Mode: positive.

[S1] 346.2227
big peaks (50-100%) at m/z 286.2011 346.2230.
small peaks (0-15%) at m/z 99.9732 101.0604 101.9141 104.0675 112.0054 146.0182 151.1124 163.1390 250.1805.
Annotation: Precursor loses C2H4O2 to 286.2011. Likely formula C17H31NO6 ([M+H]+, ion C17H32NO6+). Eluted at 3.0 min.

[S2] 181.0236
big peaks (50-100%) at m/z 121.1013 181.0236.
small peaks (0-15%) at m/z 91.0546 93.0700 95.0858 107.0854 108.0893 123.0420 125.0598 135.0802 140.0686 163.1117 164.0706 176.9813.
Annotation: No formula scored well. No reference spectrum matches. Eluted at 2.9 min.

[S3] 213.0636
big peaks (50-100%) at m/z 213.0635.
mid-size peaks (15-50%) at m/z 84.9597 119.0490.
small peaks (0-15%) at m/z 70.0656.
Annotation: Likely formula C10H10N2O2 ([M+Na]+, ion C10H10N2NaO2+). Another ion of the same compound would help confirm this. Eluted at 2.8 min.

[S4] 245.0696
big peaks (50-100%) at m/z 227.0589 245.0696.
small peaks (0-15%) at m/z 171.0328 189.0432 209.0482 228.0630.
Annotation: Reads as metal adduct ion. Eluted at 3.2 min.

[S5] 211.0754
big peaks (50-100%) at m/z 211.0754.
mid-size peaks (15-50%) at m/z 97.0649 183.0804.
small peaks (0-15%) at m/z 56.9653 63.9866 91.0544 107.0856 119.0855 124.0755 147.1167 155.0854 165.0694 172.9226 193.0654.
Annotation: Precursor loses H2O to 193.0654, CO to 183.0804, CH2O2 to 165.0694. Composition C14H11O2+; not identified further. Eluted at 2.9 min.

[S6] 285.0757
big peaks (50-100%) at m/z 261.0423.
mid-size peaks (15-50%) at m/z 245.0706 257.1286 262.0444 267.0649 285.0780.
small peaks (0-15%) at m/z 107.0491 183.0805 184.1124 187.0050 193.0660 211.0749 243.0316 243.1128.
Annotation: Precursor loses H2O to 267.0649. Composition C16H13O5+; not identified further. This scan alone may not settle the call. Much of the strong signal is not assigned to this ion. Eluted at 3.2 min.

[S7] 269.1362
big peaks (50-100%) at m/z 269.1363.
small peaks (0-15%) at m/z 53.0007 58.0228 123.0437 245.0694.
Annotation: Best ion formula, uncertain: C12H22NaO5+. Another ion of the same compound would help confirm this. Eluted at 3.1 min.

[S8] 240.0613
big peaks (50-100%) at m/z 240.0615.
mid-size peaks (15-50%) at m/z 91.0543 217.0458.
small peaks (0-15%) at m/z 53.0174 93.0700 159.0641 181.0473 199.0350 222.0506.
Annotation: Precursor loses H2O to 222.0506. Fragments with one fitting formula: 93.0700 C7H9+, 91.0543 C7H7+. Often a marker: 91.0543 (benzyl or tropylium); isomers are possible. No formula scored well. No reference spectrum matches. Eluted at 2.9 min.

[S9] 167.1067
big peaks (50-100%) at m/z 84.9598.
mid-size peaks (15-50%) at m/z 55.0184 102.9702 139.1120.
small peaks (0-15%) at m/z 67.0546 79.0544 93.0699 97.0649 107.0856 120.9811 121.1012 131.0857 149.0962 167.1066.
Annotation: Precursor loses CO to 139.1120, CH2O2 to 121.1012, C2H4O2 to 107.0856. Composition C10H15O2+; not identified further. Eluted at 3.0 min.

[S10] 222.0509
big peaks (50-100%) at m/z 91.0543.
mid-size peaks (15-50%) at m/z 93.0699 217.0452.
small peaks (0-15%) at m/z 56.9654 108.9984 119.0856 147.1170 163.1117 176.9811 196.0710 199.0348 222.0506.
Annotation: Fragments with one fitting formula: 91.0543 C7H7+. Often a marker: 91.0543 (benzyl or tropylium); isomers are possible. No formula scored well. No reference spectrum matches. Eluted at 2.9 min.

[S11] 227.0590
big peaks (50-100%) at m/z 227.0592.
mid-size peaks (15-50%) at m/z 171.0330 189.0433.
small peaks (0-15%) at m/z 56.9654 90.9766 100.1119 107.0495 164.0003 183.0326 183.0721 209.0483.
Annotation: Reads as metal adduct ion. This scan alone may not settle the call. Eluted at 3.2 min.

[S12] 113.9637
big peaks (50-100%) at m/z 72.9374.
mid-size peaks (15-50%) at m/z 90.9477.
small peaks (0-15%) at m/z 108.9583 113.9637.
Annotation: Probably not a sample metabolite as such: iron adduct ion, FeC2H4NO+. Eluted at 3.1 min.

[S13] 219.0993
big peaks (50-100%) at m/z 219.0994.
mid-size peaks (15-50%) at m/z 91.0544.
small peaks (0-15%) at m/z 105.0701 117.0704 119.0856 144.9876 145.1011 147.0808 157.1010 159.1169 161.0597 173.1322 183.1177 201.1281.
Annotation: Best ion formula, uncertain: C11H16NaO3+. Eluted at 2.9 min.

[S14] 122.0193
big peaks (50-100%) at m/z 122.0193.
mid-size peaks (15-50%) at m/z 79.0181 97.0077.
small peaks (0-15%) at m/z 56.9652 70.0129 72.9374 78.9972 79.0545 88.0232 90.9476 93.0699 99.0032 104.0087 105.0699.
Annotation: Precursor loses H2O to 104.0087. No formula scored well. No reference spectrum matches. Eluted at 2.9 min.

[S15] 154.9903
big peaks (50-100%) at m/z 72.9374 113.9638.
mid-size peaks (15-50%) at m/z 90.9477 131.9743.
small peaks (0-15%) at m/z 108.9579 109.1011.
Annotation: Reads as inorganic or metal-containing ion. Eluted at 3.0 min.

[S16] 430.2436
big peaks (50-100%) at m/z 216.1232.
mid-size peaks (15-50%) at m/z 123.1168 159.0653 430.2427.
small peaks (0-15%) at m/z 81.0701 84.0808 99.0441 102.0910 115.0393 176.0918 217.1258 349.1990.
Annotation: Likely COC(=O)CCC(=O)OCCN1C(C)(C)CC(OC(=O)CCC(=O)OC)CC1(C)C (C21H35NO8, [M+H]+). Likely class: Carboxylic acids and derivatives. Eluted at 3.1 min.
Possible structures for C21H35NO8 [M+H]+ (probability): COC(=O)CCC(=O)OCCN1C(C)(C)CC(OC(=O)CCC(=O)OC)CC1(C)C (0.78) | none of these (0.22)

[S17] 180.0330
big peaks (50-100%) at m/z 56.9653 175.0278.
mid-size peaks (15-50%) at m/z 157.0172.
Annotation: Probably not a sample metabolite as such: calcium adduct ion, CaC7H10NO2+. Eluted at 3.2 min.

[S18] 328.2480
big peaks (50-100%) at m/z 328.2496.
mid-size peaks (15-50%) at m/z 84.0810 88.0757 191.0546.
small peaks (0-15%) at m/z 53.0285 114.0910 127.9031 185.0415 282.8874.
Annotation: Best ion formula, uncertain: C18H34NO4+. Eluted at 3.1 min.
Possible structures for C18H33NO4 [M+H]+ (probability): CCN(CC1COC2(CCC(C(C)(C)C)CC2)O1)C(O)C(C)=O (0.17) | 14-morpholin-4-yl-14-oxotetradecanoic acid, O=C(O)CCCCCCCCCCCCC(=O)N1CCOCC1 (0.04) | none of these (0.79)

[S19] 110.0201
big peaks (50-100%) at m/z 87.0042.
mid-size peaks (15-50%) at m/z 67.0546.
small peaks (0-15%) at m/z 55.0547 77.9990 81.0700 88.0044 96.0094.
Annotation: No formula scored well. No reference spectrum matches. Eluted at 3.0 min.

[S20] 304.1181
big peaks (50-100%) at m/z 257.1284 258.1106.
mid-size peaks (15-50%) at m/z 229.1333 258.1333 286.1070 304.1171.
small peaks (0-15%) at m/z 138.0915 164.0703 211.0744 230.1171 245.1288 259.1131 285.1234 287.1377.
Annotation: Precursor loses H2O to 286.1070, C2H2O3 to 230.1171. Fragments with one fitting formula: 138.0915 C8H12NO+. No formula scored well. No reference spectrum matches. Eluted at 3.3 min.

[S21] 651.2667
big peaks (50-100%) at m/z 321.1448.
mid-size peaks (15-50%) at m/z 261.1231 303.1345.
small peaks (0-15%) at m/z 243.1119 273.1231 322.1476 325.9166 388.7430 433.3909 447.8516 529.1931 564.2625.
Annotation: Best ion formula, uncertain: C33H39N4O10+. Eluted at 2.9 min.

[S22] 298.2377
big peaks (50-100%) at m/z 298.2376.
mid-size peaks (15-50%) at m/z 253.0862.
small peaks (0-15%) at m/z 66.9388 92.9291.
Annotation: Best ion formula, uncertain: C17H32NO3+. This scan alone may not settle the call. Eluted at 2.9 min.

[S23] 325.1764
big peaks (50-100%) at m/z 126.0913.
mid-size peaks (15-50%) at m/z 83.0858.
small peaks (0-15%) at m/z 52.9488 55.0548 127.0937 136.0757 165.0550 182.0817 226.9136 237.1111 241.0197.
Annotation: Best ion formula, uncertain: C16H25N2O5+. Eluted at 2.9 min.

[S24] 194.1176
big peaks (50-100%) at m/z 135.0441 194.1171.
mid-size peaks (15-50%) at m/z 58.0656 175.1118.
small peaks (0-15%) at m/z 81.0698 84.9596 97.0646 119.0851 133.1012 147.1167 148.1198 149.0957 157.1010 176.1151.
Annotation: Precursor loses C3H9N to 135.0441. Likely formula C11H15NO2 ([M+H]+, ion C11H16NO2+). Eluted at 3.1 min.

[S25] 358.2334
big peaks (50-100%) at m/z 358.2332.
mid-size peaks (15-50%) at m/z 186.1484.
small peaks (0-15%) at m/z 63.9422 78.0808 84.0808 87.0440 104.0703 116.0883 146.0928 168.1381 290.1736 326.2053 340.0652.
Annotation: Best ion formula, uncertain: C17H32N3O5+. This scan alone may not settle the call. Eluted at 3.4 min.

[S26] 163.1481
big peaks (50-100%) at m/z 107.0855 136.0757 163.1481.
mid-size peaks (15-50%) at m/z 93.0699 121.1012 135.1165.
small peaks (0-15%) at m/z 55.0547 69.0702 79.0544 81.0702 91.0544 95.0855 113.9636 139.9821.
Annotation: Precursor loses C2H4 to 135.1165, C3H6 to 121.1012, C4H8 to 107.0855. Composition C12H19+; not identified further. Eluted at 2.8 min.

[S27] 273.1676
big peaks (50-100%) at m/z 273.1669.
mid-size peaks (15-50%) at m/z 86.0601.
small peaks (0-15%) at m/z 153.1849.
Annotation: Composition C12H26NaO5+; not identified further. Another ion of the same compound would help confirm this. Eluted at 2.9 min.

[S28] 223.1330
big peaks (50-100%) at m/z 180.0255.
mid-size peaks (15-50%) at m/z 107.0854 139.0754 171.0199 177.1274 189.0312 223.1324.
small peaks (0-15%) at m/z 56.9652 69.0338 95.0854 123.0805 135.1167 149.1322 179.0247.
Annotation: Precursor loses CH2O2 to 177.1274, C2H2O3 to 149.1322. Composition C13H19O3+; not identified further. Much of the strong signal is not assigned to this ion. Eluted at 3.2 min.

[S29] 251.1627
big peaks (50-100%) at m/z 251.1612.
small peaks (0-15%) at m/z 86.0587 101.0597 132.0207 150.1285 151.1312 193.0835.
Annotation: Best ion formula, uncertain: C13H24NaO3+. This scan alone may not settle the call. Eluted at 2.8 min.

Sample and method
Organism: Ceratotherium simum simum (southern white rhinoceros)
Mass spectrometer: Q Exactive
Preparation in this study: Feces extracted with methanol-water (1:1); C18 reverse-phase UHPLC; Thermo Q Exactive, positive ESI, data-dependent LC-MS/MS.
Setting: zoo
Sex: female
Health: healthy
Latitude and longitude as deposited: 32.88 N, 117.23 W
Method: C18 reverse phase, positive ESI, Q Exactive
Extract: methanol-water (1:1)
Material: feces
Dataset: SD Zoo - Rhino fecal samples 2019
Keywords: Rhino, fecal
